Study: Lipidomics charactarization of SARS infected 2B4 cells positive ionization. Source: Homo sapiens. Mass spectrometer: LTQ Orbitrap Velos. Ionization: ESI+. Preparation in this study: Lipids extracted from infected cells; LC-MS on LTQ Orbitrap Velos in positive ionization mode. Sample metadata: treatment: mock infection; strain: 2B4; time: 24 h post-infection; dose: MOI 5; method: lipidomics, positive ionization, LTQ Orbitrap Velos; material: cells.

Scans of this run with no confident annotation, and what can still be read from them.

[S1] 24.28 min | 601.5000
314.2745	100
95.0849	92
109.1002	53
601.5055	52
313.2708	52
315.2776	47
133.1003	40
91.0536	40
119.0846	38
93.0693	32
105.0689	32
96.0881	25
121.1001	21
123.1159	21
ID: By mass alone: 133.1003 C10H13+, 121.1001 C9H13+, 119.0846 C9H11+, 109.1002 C8H13+, 105.0689 C8H9+, 95.0849 C7H11+, 93.0693 C7H9+, 91.0536 C7H7+. Often a marker: 91.0536 (benzyl or tropylium); isomers are possible.

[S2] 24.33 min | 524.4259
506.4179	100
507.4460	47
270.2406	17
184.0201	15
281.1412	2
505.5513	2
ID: Best ion formula, uncertain: C31H58NO5+. This scan alone may not settle the call.

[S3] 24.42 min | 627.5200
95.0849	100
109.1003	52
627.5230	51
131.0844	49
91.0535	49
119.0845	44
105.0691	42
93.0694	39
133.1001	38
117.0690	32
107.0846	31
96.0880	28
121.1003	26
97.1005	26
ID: By mass alone: 133.1001 C10H13+, 131.0844 C10H11+, 119.0845 C9H11+, 109.1003 C8H13+, 105.0691 C8H9+, 95.0849 C7H11+, 93.0694 C7H9+, 91.0535 C7H7+. Often a marker: 91.0535 (benzyl or tropylium); isomers are possible.

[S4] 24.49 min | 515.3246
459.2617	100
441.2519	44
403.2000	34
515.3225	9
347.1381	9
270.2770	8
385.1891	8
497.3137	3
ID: Losses from the precursor: C4H8 to 459.2617. Assigned ions: 459.2617 C27H40O4P+, 441.2519 C27H38O3P+, 403.2000 C23H32O4P+, 385.1891 C23H30O3P+, 347.1381 C19H24O4P+. Best ion formula, uncertain: C31H48O4P+.

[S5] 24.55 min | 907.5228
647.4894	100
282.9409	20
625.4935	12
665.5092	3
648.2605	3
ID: Ion C47H81NaO13P+, likely [M+Na]+ of C47H81O13P; structure open. This scan alone may not settle the call.

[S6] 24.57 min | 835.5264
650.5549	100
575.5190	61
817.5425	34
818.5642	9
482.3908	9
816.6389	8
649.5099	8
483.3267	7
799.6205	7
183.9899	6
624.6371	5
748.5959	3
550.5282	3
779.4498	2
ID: Best ion formula, uncertain: C48H76NaO10+.

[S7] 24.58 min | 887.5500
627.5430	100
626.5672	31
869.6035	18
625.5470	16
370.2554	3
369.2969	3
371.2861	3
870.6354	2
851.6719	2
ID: Tentatively the lipid PI 38:5 (C47H81O13P, [M+H]+). The selected precursor is its M+2 isotope peak.

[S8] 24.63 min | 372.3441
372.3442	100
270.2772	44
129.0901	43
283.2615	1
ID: Best ion formula, uncertain: C22H46NO3+.

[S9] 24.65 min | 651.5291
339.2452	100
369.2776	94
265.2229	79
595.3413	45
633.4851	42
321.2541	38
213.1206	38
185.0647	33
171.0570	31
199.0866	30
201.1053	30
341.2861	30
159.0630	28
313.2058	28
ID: Best ion formula, uncertain: C43H71O4+. This scan alone may not settle the call. Some main peaks are unassigned, so the spectrum may be mixed.

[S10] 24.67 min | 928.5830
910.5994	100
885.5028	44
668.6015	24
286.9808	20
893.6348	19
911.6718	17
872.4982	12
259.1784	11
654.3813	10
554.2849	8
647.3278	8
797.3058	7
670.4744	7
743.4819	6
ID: Fragment formulas: 743.4819 C40H72O10P+, 670.4744 C37H69NO7P+, 554.2849 C28H45NO8P+. Best ion formula, uncertain: C49H87NO13P+. Some main peaks are unassigned, so the spectrum may be mixed.

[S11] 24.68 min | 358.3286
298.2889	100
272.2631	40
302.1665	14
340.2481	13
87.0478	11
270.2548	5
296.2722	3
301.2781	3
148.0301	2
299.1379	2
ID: Ion formula C21H44NO3+; adduct and structure open. This scan alone may not settle the call.

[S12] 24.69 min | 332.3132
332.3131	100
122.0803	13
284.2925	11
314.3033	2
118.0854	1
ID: Losses from the precursor: H2O to 314.3033. Fragments: 314.3033 C19H40NO2+, 284.2925 C18H38NO+, 122.0803 C4H12NO3+. Best ion formula, uncertain: C19H42NO3+.

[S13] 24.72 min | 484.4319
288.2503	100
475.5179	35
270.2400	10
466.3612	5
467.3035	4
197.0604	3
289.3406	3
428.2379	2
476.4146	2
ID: Best ion formula, uncertain: C29H58NO4+. This scan alone may not settle the call.

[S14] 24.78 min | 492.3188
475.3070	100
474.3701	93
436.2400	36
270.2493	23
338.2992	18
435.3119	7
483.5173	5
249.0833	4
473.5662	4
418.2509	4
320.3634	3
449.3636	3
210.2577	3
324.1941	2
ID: Best ion formula, uncertain: C28H47NO4P+. Another ion of the same compound would help confirm this. Some main peaks are unassigned, so the spectrum may be mixed.

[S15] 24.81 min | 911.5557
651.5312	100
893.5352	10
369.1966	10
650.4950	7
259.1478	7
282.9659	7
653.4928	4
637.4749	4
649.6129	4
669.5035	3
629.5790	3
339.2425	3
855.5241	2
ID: Assigned ions: 653.4928 C38H69O8+, 651.5312 C43H71O4+. Ion C49H84O13P+, likely [M+H]+ of C49H83O13P; structure open. Likely class: Glycerophospholipids.

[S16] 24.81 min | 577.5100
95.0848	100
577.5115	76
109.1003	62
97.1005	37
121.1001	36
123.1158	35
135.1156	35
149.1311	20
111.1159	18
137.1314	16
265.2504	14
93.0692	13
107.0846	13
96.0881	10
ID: By mass alone: 149.1311 C11H17+, 135.1156 C10H15+, 123.1158 C9H15+, 121.1001 C9H13+, 111.1159 C8H15+, 109.1003 C8H13+, 97.1005 C7H13+, 95.0848 C7H11+. Formula candidates: C32H69N2O6+ (90% of fragment height).

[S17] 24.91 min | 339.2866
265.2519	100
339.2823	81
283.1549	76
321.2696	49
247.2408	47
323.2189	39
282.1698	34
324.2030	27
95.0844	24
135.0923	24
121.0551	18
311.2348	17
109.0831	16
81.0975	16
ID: By mass alone: 95.0844 C7H11+.

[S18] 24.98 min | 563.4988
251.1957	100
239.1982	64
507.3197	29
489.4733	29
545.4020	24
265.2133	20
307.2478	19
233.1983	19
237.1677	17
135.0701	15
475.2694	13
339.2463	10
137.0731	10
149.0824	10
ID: Ion formula C36H67O4+; adduct and structure open. This scan alone may not settle the call.

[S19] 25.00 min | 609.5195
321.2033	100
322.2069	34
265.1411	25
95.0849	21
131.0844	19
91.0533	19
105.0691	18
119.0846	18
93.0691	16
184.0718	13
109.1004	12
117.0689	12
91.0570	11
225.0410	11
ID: By mass alone: 131.0844 C10H11+, 119.0846 C9H11+, 117.0689 C9H9+, 109.1004 C8H13+, 105.0691 C8H9+, 95.0849 C7H11+, 93.0691 C7H9+, 91.0533 C7H7+. Often a marker: 91.0533 (benzyl or tropylium); isomers are possible.

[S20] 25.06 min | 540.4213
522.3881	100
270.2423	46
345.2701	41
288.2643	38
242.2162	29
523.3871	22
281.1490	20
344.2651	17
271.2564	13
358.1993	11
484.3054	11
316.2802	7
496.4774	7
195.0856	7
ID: Best ion formula, uncertain: C31H58NO6+.

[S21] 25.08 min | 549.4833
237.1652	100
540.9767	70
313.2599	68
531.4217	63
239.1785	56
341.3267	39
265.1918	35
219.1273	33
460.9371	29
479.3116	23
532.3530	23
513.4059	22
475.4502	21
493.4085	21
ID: Ion formula C35H65O4+; adduct and structure open. This scan alone may not settle the call.

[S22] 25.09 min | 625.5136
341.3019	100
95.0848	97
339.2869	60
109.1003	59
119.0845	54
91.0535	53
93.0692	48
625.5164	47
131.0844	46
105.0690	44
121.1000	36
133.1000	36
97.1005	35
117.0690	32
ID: Assigned ions: 341.3019 C21H41O3+, 339.2869 C21H39O3+, 109.1003 C8H13+, 95.0848 C7H11+. Best ion formula, uncertain: C41H69O4+.

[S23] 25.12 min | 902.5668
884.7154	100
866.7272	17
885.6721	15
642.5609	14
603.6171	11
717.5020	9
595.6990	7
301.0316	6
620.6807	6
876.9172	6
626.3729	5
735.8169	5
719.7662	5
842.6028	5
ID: Best ion formula, uncertain: C47H85NO13P+. Another ion of the same compound would help confirm this. Some main peaks are unassigned, so the spectrum may be mixed.

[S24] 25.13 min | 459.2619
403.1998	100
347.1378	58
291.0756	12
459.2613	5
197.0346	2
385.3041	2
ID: Losses from the precursor: C4H8 to 403.1998. Peaks explained: 403.1998 C23H32O4P+, 347.1378 C19H24O4P+, 291.0756 C15H16O4P+. Best ion formula, uncertain: C27H40O4P+.

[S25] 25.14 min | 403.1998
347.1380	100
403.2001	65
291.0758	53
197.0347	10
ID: Losses from the precursor: C4H8 to 347.1380. Peaks explained: 347.1380 C19H24O4P+, 291.0758 C15H16O4P+. Best ion formula, uncertain: C23H32O4P+.
Candidates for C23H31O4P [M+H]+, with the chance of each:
Cc1cc2c(c(C(C)(C)C)c1)OP(=O)(O)Oc1c(cc(C)cc1C(C)(C)C)C2: 0.31
none of these: 0.69

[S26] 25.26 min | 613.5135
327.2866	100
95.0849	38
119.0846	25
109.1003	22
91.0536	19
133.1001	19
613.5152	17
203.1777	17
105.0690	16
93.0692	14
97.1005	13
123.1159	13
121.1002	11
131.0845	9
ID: Fragments: 327.2866 C20H39O3+, 119.0846 C9H11+, 95.0849 C7H11+. Best ion formula, uncertain: C40H69O4+.

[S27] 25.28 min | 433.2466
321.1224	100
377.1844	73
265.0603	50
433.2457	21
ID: Losses from the precursor: C4H8 to 377.1844. Assigned ions: 377.1844 C21H30O4P+, 321.1224 C17H22O4P+, 265.0603 C13H14O4P+. Ion C25H38O4P+, likely [M+H]+ of C25H37O4P; structure open.

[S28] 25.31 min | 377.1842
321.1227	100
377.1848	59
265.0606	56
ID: Losses from the precursor: C4H8 to 321.1227. Best ion formula, uncertain: C21H30O4P+.
Candidates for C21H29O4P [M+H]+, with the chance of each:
bis(4-tert-butylphenyl) methyl phosphate, COP(=O)(Oc1ccc(C(C)(C)C)cc1)Oc1ccc(C(C)(C)C)cc1: 0.21
bis(2-tert-butylphenyl) methyl phosphate, COP(=O)(Oc1ccccc1C(C)(C)C)Oc1ccccc1C(C)(C)C: 0.04
none of these: 0.75

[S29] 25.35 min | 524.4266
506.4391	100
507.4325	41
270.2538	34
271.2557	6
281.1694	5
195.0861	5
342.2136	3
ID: Best ion formula, uncertain: C31H58NO5+. This scan alone may not settle the call.
